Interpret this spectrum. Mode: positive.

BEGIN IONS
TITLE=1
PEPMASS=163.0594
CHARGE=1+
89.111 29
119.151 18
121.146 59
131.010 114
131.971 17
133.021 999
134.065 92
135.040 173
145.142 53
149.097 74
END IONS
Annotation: Best ion formula, uncertain: C6H11O5+. A better scan would help confirm this. Much of the strong signal is not assigned to this ion. Observed at 635 s.

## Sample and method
Sample origin: Homo sapiens
Instrument: LTQ Orbitrap Velos (Thermo Scientific)
Study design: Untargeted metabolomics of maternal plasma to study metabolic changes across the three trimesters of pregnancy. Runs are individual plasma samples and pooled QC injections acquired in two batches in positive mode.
This injection: material: maternal plasma
Dataset: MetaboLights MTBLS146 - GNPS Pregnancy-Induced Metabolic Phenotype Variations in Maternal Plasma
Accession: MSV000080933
